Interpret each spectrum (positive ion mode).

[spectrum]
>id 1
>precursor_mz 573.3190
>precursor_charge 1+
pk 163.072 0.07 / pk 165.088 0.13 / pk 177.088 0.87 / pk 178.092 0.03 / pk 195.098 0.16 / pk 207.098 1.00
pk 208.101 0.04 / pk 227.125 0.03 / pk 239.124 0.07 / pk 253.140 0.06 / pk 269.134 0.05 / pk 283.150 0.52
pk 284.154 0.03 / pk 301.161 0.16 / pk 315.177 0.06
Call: Best ion formula, uncertain: C36H45O6+. Another ion of the same compound would help confirm this. Much of the strong signal is not assigned to this ion. Observed at 253 s.

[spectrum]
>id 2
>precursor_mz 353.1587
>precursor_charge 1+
pk 79.054 0.17 = C6H7+ / pk 81.033 0.06 = C5H5O+ / pk 81.070 0.05 = C6H9+ / pk 93.070 0.17 = C7H9+ / pk 95.085 0.10 = C7H11+ / pk 109.028 0.17 = C6H5O2+
pk 121.101 1.00 / pk 122.104 0.06 / pk 123.080 0.05 = C8H11O+ / pk 139.075 0.04 = C8H11O2+ / pk 139.111 0.09 = C9H15O+ / pk 149.096 0.19 = C10H13O+
pk 155.033 0.05 = C7H7O4+ / pk 167.106 0.28 = C10H15O2+ / pk 169.086 0.08 = C9H13O3+ / pk 181.122 0.31 = C11H17O2+ / pk 185.117 0.11 = C10H17O3+ / pk 199.132 0.43 = C11H19O3+
Call: Best ion formula, uncertain: C18H25O7+. Observed at 266 s.

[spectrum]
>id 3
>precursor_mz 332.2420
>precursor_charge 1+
pk 81.070 0.22 = C6H9+ / pk 95.085 0.18 = C7H11+ / pk 107.085 0.15 = C8H11+ / pk 109.101 0.16 = C8H13+ / pk 123.117 0.19 = C9H15+ / pk 127.112 0.16 = C8H15O+
pk 133.101 0.16 = C10H13+ / pk 175.111 0.35 = C12H15O+ / pk 181.122 0.21 = C11H17O2+ / pk 193.122 0.77 / pk 211.132 0.57 / pk 261.184 1.00 = C17H25O2+
pk 273.123 0.84 / pk 279.195 0.33 = C17H27O3+ / pk 286.056 0.16 / pk 291.063 0.20 / pk 297.205 0.64 = C17H29O4+ / pk 315.169 0.58
Call: Best ion formula, uncertain: C17H34NO5+. Observed at 256 s.

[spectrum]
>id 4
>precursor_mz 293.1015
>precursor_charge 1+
pk 67.054 0.10 = C5H7+ / pk 81.070 0.12 = C6H9+ / pk 91.054 0.08 = C7H7+ / pk 93.070 0.09 = C7H9+ / pk 95.085 0.12 = C7H11+ / pk 107.085 0.10 = C8H11+
pk 109.101 0.12 = C8H13+ / pk 121.101 0.09 / pk 133.101 0.09 = C10H13+ / pk 145.101 0.09 = C11H13+ / pk 159.116 0.08 = C12H15+ / pk 197.044 0.12 = C9H9O5+
pk 229.085 0.22 = C14H13O3+ / pk 257.080 1.00 = C15H13O4+ / pk 258.084 0.08 / pk 275.091 0.40 = C15H15O5+ / pk 275.200 0.26 / pk 293.100 0.08 = C15H17O6+ (precursor)
Call: Tentatively Altenuene, COc1cc(O)c2c(c1)C1=CC(O)C(O)CC1(C)OC2=O or a related isomer (C15H16O6, [M+H]+). Observed at 260 s.
Ranked candidates for C15H16O6 [M+H]+: Altenuene, COc1cc(O)c2c(c1)C1=CC(O)C(O)CC1(C)OC2=O 0.36 | other 0.64

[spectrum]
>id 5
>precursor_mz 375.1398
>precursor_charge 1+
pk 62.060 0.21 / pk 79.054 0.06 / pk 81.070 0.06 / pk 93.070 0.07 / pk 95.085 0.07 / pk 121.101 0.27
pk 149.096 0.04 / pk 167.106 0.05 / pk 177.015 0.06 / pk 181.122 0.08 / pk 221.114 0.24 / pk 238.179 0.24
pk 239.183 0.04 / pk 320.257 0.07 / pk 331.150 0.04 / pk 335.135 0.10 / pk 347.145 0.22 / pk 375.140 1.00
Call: Neutral losses: CO to 347.145, CO2 to 331.150. By mass alone: 149.096 C10H13O+, 95.085 C7H11+, 93.070 C7H9+, 81.070 C6H9+, 79.054 C6H7+, 62.060 C2H8NO+. No formula scored well. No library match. Observed at 266 s.

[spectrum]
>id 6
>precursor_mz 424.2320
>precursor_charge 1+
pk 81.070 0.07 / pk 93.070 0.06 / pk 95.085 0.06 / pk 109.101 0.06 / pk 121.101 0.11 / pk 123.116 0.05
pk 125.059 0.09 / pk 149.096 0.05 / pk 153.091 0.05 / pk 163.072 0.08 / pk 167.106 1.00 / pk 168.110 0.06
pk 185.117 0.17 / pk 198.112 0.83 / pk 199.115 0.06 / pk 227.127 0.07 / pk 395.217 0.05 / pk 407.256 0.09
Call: Tentative formulas, best first: C22H34NO7+, score 0.53. If C22H34NO7+: fragments: 227.127 C12H19O4+, 198.112 C10H16NO3+, 185.117 C10H17O3+, 167.106 C10H15O2+, 153.091 C9H13O2+, 149.096 C10H13O+, 125.059 C7H9O2+, 123.116 C9H15+, 109.101 C8H13+, 95.085 C7H11+, 93.070 C7H9+, 81.070 C6H9+. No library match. Observed at 257 s.

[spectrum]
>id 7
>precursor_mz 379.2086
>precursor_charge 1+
pk 81.070 0.25 = C6H9+ / pk 95.085 0.31 = C7H11+ / pk 107.085 0.20 = C8H11+ / pk 119.085 0.24 = C9H11+ / pk 121.101 0.24 / pk 123.044 0.39 = C7H7O2+
pk 145.101 0.19 = C11H13+ / pk 163.072 0.56 / pk 164.077 0.22 / pk 177.088 1.00 / pk 178.092 0.71 / pk 203.143 0.23 = C14H19O+
pk 207.098 0.64 / pk 208.102 0.73 / pk 284.153 0.24 / pk 325.179 0.26 = C21H25O3+ / pk 343.189 0.47 = C21H27O4+ / pk 361.197 0.25
Call: Likely formula C21H30O6 ([M+H]+, ion C21H31O6+). Observed at 260 s.
Ranked candidates for C21H30O6 [M+H]+: Bicycloalternarene D, CC(=CCCC(C)(O)C1CC2=C(CCC(O)C2=O)O1)CCC=C(C)C(=O)O 0.04 | Bicycloalternarene C, CC(=CCCC(C)(O)C1CC2=C(O1)C(O)CCC2=O)CCC=C(C)C(=O)O 0.03 | Bicycloalternarene F, CC(=CCCC1(C)OC2=C(CC1O)C(=O)CCC2O)CCC=C(C)C(=O)O 0.03 | other 0.90

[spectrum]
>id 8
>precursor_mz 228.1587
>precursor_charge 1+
pk 67.054 0.20 = C5H7+ / pk 79.054 0.17 = C6H7+ / pk 81.070 0.29 = C6H9+ / pk 93.070 0.29 = C7H9+ / pk 95.085 0.22 = C7H11+ / pk 109.101 0.32 = C8H13+
pk 121.101 0.64 / pk 122.104 0.39 / pk 125.059 0.16 = C7H9O2+ / pk 141.054 0.22 = C7H9O3+ / pk 149.096 0.14 = C10H13O+ / pk 165.091 0.23 = C10H13O2+
pk 167.106 0.52 = C10H15O2+ / pk 168.110 0.45 / pk 183.101 1.00 = C10H15O3+ / pk 185.117 0.23 = C10H17O3+ / pk 186.120 0.21 / pk 211.122 0.98
Call: Likely formula C12H18O3 ([M+NH4]+, ion C12H22NO3+). Observed at 254 s.
Ranked candidates for C12H18O3 [M+NH4]+: Jasmonic acid, CCC=CCC1C(=O)CCC1CC(=O)O 0.46 | 3-(5-pentylfuran-2-yl)propanoic acid, CCCCCc1ccc(CCC(=O)O)o1 0.04 | other 0.50

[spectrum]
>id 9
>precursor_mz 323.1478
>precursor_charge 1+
pk 55.054 0.13 = C4H7+ / pk 71.049 0.22 = C4H7O+ / pk 79.054 0.08 = C6H7+ / pk 81.070 1.00 = C6H9+ / pk 95.085 0.82 = C7H11+ / pk 97.101 0.11 = C7H13+
pk 99.080 0.26 = C6H11O+ / pk 113.096 0.18 = C7H13O+ / pk 123.044 0.45 = C7H7O2+ / pk 123.080 0.70 = C8H11O+ / pk 139.039 0.10 = C7H7O3+ / pk 155.106 0.29 = C9H15O2+
pk 167.033 0.79 = C8H7O4+ / pk 169.049 0.27 = C8H9O4+ / pk 193.049 0.13 = C10H9O4+ / pk 195.028 0.55 = C9H7O5+ / pk 273.111 0.08 = C16H17O4+ / pk 291.122 0.08 = C16H19O5+
Call: [M+H]+ of C17H22O6; best candidate, uncertain: COC1CCCC(C)OC(=O)Cc2cc(O)cc(O)c2C(=O)C1. Observed at 251 s.
Ranked candidates for C17H22O6 [M+H]+: COC1CCCC(C)OC(=O)Cc2cc(O)cc(O)c2C(=O)C1 0.58 | COC1CCC(=O)c2c(O)cc(O)cc2CC(=O)OC(C)CC1 0.05 | other 0.37

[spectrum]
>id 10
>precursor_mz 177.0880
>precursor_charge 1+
pk 55.029 0.02 = C2H3N2+ / pk 58.065 0.01 / pk 69.045 0.20 = C3H5N2+ / pk 82.040 0.02 = C3H4N3+ / pk 91.054 0.02 / pk 93.070 0.01
pk 94.040 0.01 = C4H4N3+ / pk 96.055 0.13 = C4H6N3+ / pk 119.049 0.03 / pk 121.064 0.01 / pk 123.066 0.04 = C5H7N4+ / pk 131.085 0.02
pk 136.062 0.02 = C5H6N5+ / pk 148.061 0.03 = C6H6N5+ / pk 149.059 0.03 / pk 150.077 0.02 = C6H8N5+ / pk 159.080 0.02 / pk 177.088 1.00 = C7H9N6+ (precursor)
Call: Best ion formula, uncertain: C7H9N6+. Observed at 263 s.

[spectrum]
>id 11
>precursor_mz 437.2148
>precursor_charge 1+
pk 81.070 0.11 = C6H9+ / pk 93.070 0.13 = C7H9+ / pk 95.085 0.12 = C7H11+ / pk 107.085 0.10 = C8H11+ / pk 109.028 0.10 = C6H5O2+ / pk 109.101 0.11 = C8H13+
pk 121.101 0.16 / pk 137.059 0.11 = C8H9O2+ / pk 161.059 0.25 = C10H9O2+ / pk 163.072 0.27 = C8H12NaO2+ / pk 177.088 0.55 = C9H14NaO2+ / pk 203.070 0.88 = C12H11O3+
pk 207.098 0.42 = C10H16NaO3+ / pk 253.139 0.08 / pk 269.133 0.08 / pk 288.052 0.11 / pk 419.239 1.00 / pk 420.241 0.16
Call: Likely formula C21H34O8 ([M+Na]+, ion C21H34NaO8+). A better scan would help confirm this. Observed at 252 s.

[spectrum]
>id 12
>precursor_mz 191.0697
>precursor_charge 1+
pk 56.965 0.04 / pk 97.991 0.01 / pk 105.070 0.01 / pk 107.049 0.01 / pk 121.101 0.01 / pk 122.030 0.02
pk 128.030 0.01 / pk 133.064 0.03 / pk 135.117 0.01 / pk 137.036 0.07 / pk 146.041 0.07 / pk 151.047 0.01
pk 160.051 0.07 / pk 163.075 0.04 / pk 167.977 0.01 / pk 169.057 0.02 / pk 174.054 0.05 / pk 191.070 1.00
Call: Best ion formula, uncertain: C11H11O3+. Possibly formed in the source. Observed at 263 s.

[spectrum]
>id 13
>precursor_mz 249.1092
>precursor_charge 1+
pk 81.070 0.01 = C6H9+ / pk 83.049 0.01 = C5H7O+ / pk 93.070 0.01 = C7H9+ / pk 95.085 0.01 = C7H11+ / pk 107.085 0.01 = C8H11+ / pk 109.101 0.01 = C8H13+
pk 119.085 0.01 = C9H11+ / pk 121.101 0.01 / pk 133.101 0.01 = C10H13+ / pk 139.039 0.02 = C7H7O3+ / pk 172.075 0.03 / pk 189.088 0.15 = C10H14NaO2+
pk 189.163 0.01 / pk 190.086 0.17 / pk 207.099 0.06 = C10H16NaO3+ / pk 208.101 0.01 / pk 231.137 0.01 / pk 249.109 1.00 = C12H18NaO4+ (precursor)
Call: Likely formula C12H18O4 ([M+Na]+, ion C12H18NaO4+). Another ion of the same compound would help confirm this. Observed at 256 s.

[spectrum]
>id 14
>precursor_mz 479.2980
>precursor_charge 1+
pk 67.054 0.15 = C5H7+ / pk 81.033 0.42 = C5H5O+ / pk 85.065 0.50 = C5H9O+ / pk 95.049 0.13 = C6H7O+ / pk 113.059 0.38 = C6H9O2+ / pk 159.080 0.15 = C11H11O+
pk 173.096 0.13 = C12H13O+ / pk 253.195 0.14 = C19H25+ / pk 265.158 0.19 / pk 283.169 0.40 / pk 301.179 0.38 = C19H25O3+ / pk 313.215 0.28 = C21H29O2+
pk 403.247 0.22 = C24H35O5+ / pk 425.266 0.25 / pk 443.278 0.44 = C27H39O5+ / pk 461.288 0.73 = C27H41O6+ / pk 462.293 0.14 / pk 479.300 1.00 = C27H43O7+ (precursor)
Call: Likely formula C27H42O7 ([M+H]+, ion C27H43O7+). Class: Steroids and steroid derivatives. Observed at 255 s.

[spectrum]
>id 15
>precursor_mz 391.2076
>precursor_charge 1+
pk 57.070 0.03 = C4H9+ / pk 60.044 0.08 / pk 71.085 0.03 = C5H11+ / pk 81.070 0.03 = C6H9+ / pk 95.085 0.02 = C7H11+ / pk 149.023 0.22 = C8H5O3+
pk 163.072 0.02 = C8H12NaO2+ / pk 167.033 0.03 = C8H7O4+ / pk 177.088 0.02 = C9H14NaO2+ / pk 189.088 0.05 = C10H14NaO2+ / pk 207.098 0.02 = C10H16NaO3+ / pk 225.109 0.05 = C10H18NaO4+
pk 256.190 0.03 / pk 270.206 0.02 / pk 354.263 0.04 / pk 372.273 0.09 / pk 373.277 0.03 / pk 391.208 1.00 = C20H32NaO6+ (precursor)
Call: Likely formula C20H32O6 ([M+Na]+, ion C20H32NaO6+). Observed at 250 s.
Ranked candidates for C20H32O6 [M+Na]+: Rhomotoxin, CC1(O)CC23CC(O)C4(O)C(C5OC5C4(C)C)C(C)(O)C2CCC1C3O 0.10 | other 0.90

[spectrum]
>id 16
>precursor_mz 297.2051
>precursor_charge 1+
pk 71.049 0.39 = C4H7O+ / pk 95.085 0.21 = C7H11+ / pk 99.080 0.28 = C6H11O+ / pk 107.085 0.22 = C8H11+ / pk 109.101 0.51 = C8H13+ / pk 119.085 0.20 = C9H11+
pk 127.111 0.49 = C8H15O+ / pk 133.101 0.22 = C10H13+ / pk 145.101 0.26 = C11H13+ / pk 147.116 0.46 = C11H15+ / pk 157.101 0.33 = C12H13+ / pk 163.111 0.24 = C11H15O+
pk 173.132 0.22 / pk 175.111 1.00 / pk 193.122 0.72 = C12H17O2+ / pk 211.132 0.30 = C12H19O3+ / pk 243.174 0.34 = C17H23O+ / pk 261.184 0.77 = C17H25O2+
Call: Likely formula C17H28O4 ([M+H]+, ion C17H29O4+). Observed at 260 s.
Ranked candidates for C17H28O4 [M+H]+: Albocycline K3, CC1=CC=CC(C)(O)CCC(=O)OC(C)C(C)CCC1O 0.11 | 2,3-dihydrocineromycin B, CC1=CCCC(C)C(C)OC(=O)CCC(C)(O)C=CC1O 0.07 | other 0.82

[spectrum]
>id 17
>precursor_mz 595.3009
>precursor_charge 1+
pk 249.106 0.34 / pk 337.158 1.00 = C25H21O+ / pk 338.161 0.07 / pk 369.184 0.43 = C26H25O2+ / pk 370.187 0.04 / pk 397.179 0.05 = C27H25O3+
pk 595.300 0.21 = C36H44NaO6+ (precursor)
Call: Best ion formula, uncertain: C36H44NaO6+. Another ion of the same compound would help confirm this. Observed at 253 s.

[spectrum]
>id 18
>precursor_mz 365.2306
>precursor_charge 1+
pk 59.049 0.23 = C3H7O+ / pk 81.070 0.28 = C6H9+ / pk 83.085 0.22 = C6H11+ / pk 93.070 0.27 = C7H9+ / pk 95.085 0.32 = C7H11+ / pk 99.080 1.00 = C6H11O+
pk 107.085 0.23 = C8H11+ / pk 109.101 0.26 = C8H13+ / pk 119.085 0.25 = C9H11+ / pk 121.101 0.29 / pk 133.101 0.22 = C10H13+ / pk 147.116 0.23 = C11H15+
pk 165.091 0.23 = C10H13O2+ / pk 189.091 0.30 = C12H13O2+ / pk 191.106 0.21 = C12H15O2+ / pk 329.210 0.34 = C21H29O3+ / pk 347.220 0.41 = C21H31O4+ / pk 365.232 0.49 = C21H33O5+ (precursor)
Call: Best ion formula, uncertain: C21H33O5+. A better scan would help confirm this. Observed at 255 s.

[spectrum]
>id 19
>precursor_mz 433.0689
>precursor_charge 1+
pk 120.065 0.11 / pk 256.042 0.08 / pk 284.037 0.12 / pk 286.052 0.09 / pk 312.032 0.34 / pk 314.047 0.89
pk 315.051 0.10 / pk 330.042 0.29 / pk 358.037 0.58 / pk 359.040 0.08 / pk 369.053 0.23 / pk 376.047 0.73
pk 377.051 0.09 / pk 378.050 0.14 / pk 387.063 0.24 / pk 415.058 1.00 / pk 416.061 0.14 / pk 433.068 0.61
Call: Likely iron adduct ion: FeC18H21N2O7+. Observed at 269 s.

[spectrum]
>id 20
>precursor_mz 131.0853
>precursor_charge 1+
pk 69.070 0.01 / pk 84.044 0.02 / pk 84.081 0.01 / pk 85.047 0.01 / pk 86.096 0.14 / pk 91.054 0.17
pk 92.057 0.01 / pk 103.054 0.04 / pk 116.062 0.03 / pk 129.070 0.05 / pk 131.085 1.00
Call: Neutral losses: C2H4 to 103.054. By mass alone: 129.070 C10H9+, 103.054 C8H7+, 91.054 C7H7+. No formula scored well. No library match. Observed at 256 s.

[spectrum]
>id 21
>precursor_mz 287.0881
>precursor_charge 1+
pk 69.033 0.02 = C4H5O+ / pk 81.070 0.02 = C6H9+ / pk 86.096 0.02 / pk 95.085 0.02 = C7H11+ / pk 107.085 0.01 = C8H11+ / pk 109.101 0.02 = C8H13+
pk 113.059 0.25 = C6H9O2+ / pk 119.085 0.01 = C9H11+ / pk 121.101 0.02 / pk 144.065 0.02 / pk 163.072 0.04 = C8H12NaO2+ / pk 182.060 0.04
pk 199.132 0.02 / pk 210.054 0.06 / pk 238.049 0.04 / pk 242.080 0.03 / pk 270.075 0.05 / pk 287.088 1.00 = C14H16NaO5+ (precursor)
Call: Best ion formula, uncertain: C14H16NaO5+. Observed at 252 s.
Ranked candidates for C14H16O5 [M+Na]+: Epoxysorbicillinol, CC=CC=CC(=O)C12OC1C(C)(O)C(O)=C(C)C2=O 0.07 | 2-(2-methylprop-2-enoyloxy)ethyl 4-methoxybenzoate, C=C(C)C(=O)OCCOC(=O)c1ccc(OC)cc1 0.03 | other 0.90

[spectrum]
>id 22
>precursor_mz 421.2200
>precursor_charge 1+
pk 71.049 0.12 = C4H7O+ / pk 81.070 0.17 = C6H9+ / pk 85.028 0.13 = C4H5O2+ / pk 95.085 0.06 = C7H11+ / pk 109.101 0.09 = C8H13+ / pk 137.059 0.39 = C8H9O2+
pk 161.059 0.25 = C10H9O2+ / pk 175.075 0.06 = C11H11O2+ / pk 179.070 0.06 = C10H11O3+ / pk 201.090 0.17 = C13H13O2+ / pk 203.070 1.00 = C12H11O3+ / pk 204.073 0.09
pk 217.122 0.22 = C14H17O2+ / pk 257.153 0.26 / pk 264.150 0.07 / pk 265.158 0.13 = C19H21O+ / pk 299.164 0.06 = C19H23O3+ / pk 421.216 0.06 = C21H34NaO7+ (precursor)
Call: Best ion formula, uncertain: C21H34NaO7+. A better scan would help confirm this. Observed at 259 s.

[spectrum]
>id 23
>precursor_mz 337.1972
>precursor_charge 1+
pk 62.060 0.12 = C2H8NO+ / pk 81.070 0.04 = C6H9+ / pk 109.028 0.17 = C6H5O2+ / pk 121.101 0.05 / pk 134.096 0.06 = C9H12N+ / pk 135.100 0.05
pk 137.023 0.35 = C7H5O3+ / pk 167.106 0.11 = C10H15O2+ / pk 180.101 0.05 = C10H14NO2+ / pk 181.085 0.06 = C10H13O3+ / pk 181.105 0.06 / pk 212.971 0.05
pk 226.951 0.08 / pk 240.966 0.20 / pk 277.176 0.05 = C13H21N6O+ / pk 320.257 0.19 / pk 321.132 0.04 / pk 337.197 1.00 = C15H25N6O3+ (precursor)
Call: [M+H]+ of C15H24N6O3, probably C1CN(c2nc(N3CCOCC3)nc(N3CCOCC3)n2)CCO1. A better scan would help confirm this. Observed at 264 s.
Ranked candidates for C15H24N6O3 [M+H]+: C1CN(c2nc(N3CCOCC3)nc(N3CCOCC3)n2)CCO1 0.72 | other 0.28

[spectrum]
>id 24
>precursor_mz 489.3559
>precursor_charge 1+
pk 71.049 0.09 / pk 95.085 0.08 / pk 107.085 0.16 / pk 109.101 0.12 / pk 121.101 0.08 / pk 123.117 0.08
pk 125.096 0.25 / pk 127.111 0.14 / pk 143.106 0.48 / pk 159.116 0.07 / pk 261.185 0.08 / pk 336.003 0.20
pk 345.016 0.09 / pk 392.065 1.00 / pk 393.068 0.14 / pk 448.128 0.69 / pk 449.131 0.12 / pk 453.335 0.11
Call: Ion formula C30H49O5+; adduct and structure open. Much of the strong signal is not assigned to this ion. Observed at 269 s.

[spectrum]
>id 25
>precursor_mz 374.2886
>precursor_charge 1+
pk 62.060 0.77 = C2H8NO+ / pk 67.054 0.05 = C5H7+ / pk 81.070 0.07 = C6H9+ / pk 93.070 0.05 = C7H9+ / pk 95.085 0.05 = C7H11+ / pk 107.085 0.04
pk 121.101 0.05 / pk 133.101 0.04 / pk 135.116 0.03 / pk 149.132 0.04 / pk 226.179 0.03 / pk 238.179 1.00
pk 239.163 0.06 / pk 239.183 0.08 / pk 256.190 0.12 = C14H26NO3+ / pk 259.205 0.04 / pk 320.257 0.24 = C20H34NO2+ / pk 338.268 0.10 = C20H36NO3+
Call: Likely formula C20H39NO5 ([M+H]+, ion C20H40NO5+). Class: Organonitrogen compounds. Observed at 264 s.

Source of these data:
Organism: Alternaria
Acquired on: Q Exactive
Preparation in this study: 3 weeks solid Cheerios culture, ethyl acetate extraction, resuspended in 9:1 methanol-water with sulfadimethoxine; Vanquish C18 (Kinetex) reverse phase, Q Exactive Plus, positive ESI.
Extract: ethyl acetate
Time: 3 weeks
Material: fungal culture extract
Method: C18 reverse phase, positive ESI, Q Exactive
Data set: Chemical and Genetic Fungal Diversity
